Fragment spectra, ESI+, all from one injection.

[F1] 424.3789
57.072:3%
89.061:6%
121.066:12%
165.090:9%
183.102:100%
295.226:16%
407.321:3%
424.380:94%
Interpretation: Ion formula probably C26H50NO3+. Estimated probability 0.66. Retention time: 4.0 min.
Fragment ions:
  m/z 424.380 C26H50NO3+ precursor
  m/z 295.226 C18H31O3+
  m/z 183.102 C10H15O3+
  m/z 121.066 C8H9O+

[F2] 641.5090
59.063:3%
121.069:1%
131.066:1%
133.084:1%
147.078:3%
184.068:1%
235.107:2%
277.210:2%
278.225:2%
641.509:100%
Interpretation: The ion is C36H69N2O7+. This ion alone may not settle the call. Retention time: 3.6 min.

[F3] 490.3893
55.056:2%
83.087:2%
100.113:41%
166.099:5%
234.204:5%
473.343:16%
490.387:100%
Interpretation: Ion formula probably C30H52NO4+. A better scan would help confirm this. Estimated probability 0.70. Retention time: 4.0 min.
Fragment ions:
  m/z 490.387 C30H52NO4+ precursor
  m/z 166.099 C10H14O2+•
  m/z 100.113 C6H14N+

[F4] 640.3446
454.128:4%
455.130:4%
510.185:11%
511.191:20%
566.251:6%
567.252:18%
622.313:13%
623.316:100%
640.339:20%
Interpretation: No confident formula. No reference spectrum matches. Retention time: 4.7 min.

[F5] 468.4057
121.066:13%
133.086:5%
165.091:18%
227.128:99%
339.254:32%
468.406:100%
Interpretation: Ion formula probably C28H54NO4+. Estimated probability 0.81. Retention time: 4.0 min.
Fragment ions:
  m/z 468.406 C28H54NO4+ precursor
  m/z 339.254 C20H35O4+
  m/z 227.128 C12H19O4+
  m/z 165.091 C10H13O2+
  m/z 121.066 C8H9O+

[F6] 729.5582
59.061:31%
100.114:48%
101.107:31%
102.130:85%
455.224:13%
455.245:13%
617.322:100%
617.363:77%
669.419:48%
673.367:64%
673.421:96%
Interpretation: Fragments with one fitting formula: 101.107 C5H13N2+, 59.061 C2H7N2+. No confident formula. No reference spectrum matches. Retention time: 3.5 min.

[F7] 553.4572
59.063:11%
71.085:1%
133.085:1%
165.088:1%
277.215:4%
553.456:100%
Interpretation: The ion is C32H61N2O5+. This ion alone may not settle the call. Retention time: 3.8 min.

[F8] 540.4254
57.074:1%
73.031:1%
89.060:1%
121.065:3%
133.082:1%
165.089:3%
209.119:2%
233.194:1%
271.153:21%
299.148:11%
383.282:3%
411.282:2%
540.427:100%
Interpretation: Ion formula probably C31H58NO6+. This spectrum alone may not be enough to confirm it. Estimated probability 0.61. Retention time: 4.1 min.
Fragment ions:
  m/z 540.427 C31H58NO6+ precursor
  m/z 299.148 C15H23O6+
  m/z 271.153 C14H23O5+
  m/z 209.119 C15H15N+•
  m/z 121.065 C8H9O+

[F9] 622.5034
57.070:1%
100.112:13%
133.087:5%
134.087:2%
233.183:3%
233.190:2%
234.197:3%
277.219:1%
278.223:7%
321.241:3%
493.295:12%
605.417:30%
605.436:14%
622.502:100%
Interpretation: Fragments with one fitting formula: 133.087 C6H13O3+, 100.112 C6H14N+. Commonly read as 133.087 (polyethylene glycol unit), though other structures fit. No confident formula. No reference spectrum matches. Retention time: 4.1 min.

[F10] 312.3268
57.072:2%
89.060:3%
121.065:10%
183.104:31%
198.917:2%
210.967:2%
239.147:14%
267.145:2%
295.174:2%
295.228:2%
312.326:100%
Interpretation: Fragments with one fitting formula: 89.060 C4H9O2+. No confident formula. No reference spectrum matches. Retention time: 4.4 min.

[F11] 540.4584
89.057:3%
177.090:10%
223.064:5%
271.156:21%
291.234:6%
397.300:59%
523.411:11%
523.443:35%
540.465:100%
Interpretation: Ion formula probably C32H62NO5+. A better scan would help confirm this. Retention time: 4.6 min.

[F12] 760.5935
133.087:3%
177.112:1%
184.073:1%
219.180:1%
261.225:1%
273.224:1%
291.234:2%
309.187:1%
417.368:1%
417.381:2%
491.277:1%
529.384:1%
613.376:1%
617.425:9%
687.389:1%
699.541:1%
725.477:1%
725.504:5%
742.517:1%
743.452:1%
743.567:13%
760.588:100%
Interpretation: Losses from the precursor: NH3 to 743.567. Fragments with one fitting formula: 133.087 C6H13O3+. Commonly read as 133.087 (polyethylene glycol unit), though other structures fit. No confident formula. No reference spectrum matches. Retention time: 4.1 min.

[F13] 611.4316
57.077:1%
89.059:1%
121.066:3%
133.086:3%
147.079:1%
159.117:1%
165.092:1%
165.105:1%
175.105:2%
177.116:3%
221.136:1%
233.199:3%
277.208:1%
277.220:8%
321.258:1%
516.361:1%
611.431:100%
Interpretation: Fragments with one fitting formula: 159.117 C12H15+, 133.086 C6H13O3+. Commonly read as 133.086 (polyethylene glycol unit), though other structures fit. No confident formula. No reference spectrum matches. Retention time: 3.5 min.

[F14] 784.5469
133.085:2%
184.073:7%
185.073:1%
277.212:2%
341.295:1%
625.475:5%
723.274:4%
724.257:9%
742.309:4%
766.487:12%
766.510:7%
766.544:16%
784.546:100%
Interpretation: Ion formula probably C43H79NO9P+. A better scan would help confirm this. Retention time: 4.6 min.

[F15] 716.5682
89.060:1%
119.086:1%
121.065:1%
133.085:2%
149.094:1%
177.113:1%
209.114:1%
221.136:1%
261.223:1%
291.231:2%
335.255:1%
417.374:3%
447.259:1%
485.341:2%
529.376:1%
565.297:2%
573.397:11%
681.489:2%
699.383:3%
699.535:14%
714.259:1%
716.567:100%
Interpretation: Fragments with one fitting formula: 119.086 C9H11+, 89.060 C4H9O2+. No confident formula. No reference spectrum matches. Retention time: 4.2 min.

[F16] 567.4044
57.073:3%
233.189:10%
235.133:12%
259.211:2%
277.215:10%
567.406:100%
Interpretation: Ion formula probably C36H55O5+. Estimated probability 0.83. Retention time: 3.9 min.
Fragment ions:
  m/z 567.406 C36H55O5+ precursor
  m/z 277.215 C18H29O2+
  m/z 235.133 C14H19O3+
  m/z 233.189 C16H25O+

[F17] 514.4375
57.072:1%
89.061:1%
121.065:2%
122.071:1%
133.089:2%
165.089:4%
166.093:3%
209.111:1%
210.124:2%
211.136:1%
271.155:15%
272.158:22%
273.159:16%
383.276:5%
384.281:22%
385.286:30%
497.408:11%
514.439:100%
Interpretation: Ion formula probably C30H58NO5+. The selected precursor is its M+2 isotope peak. Retention time: 3.9 min.

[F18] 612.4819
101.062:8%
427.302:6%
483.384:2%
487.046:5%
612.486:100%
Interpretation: Ion formula probably C35H66NO7+. Retention time: 4.6 min.

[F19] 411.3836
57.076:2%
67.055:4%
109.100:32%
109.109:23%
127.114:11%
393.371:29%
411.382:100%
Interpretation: The ion is C26H51O3+. A better scan would help confirm this. Retention time: 4.6 min.

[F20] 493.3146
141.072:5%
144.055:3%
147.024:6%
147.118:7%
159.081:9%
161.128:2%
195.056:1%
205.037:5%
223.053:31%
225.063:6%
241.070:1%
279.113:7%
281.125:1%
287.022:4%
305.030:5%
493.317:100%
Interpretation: Fragments with one fitting formula: 147.118 C11H15+, 144.055 C8H6N3+. No confident formula. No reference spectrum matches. Retention time: 4.6 min.

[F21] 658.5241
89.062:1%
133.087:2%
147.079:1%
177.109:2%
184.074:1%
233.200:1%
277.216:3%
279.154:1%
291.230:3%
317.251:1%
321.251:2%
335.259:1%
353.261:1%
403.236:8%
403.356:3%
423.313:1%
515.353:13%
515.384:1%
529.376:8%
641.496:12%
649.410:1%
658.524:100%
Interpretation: Losses from the precursor: NH3 to 641.496. No confident formula. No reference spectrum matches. Retention time: 3.8 min.

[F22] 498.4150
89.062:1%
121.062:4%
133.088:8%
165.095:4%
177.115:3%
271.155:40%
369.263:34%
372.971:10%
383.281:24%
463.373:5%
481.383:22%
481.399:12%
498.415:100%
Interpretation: Ranked ion formulas (unconfirmed): C29H56NO5+ (48% of fragment height). Under C29H56NO5+: fragment formulas: 383.281 C22H39O5+, 369.263 C21H37O5+, 271.155 C14H23O5+. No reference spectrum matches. Retention time: 3.5 min.

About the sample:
Organism: Rattus norvegicus
Study design: Rats selectively bred for low (LCR) or high (HCR) running capacity were sampled at rest or after 10 minutes of exercise. Mitochondria isolated from gastrocnemius muscle were profiled by lipidomics-style LC-MS. The design compares exercise versus rest and the two lines.
Material: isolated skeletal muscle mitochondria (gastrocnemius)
Strain: low capacity runner (LCR)
Treatment: 10 minutes exercise
Method: positive mode
Data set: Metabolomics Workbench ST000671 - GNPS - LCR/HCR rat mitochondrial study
Tags: Metabolomics Workbench, ST000671, MS analysis
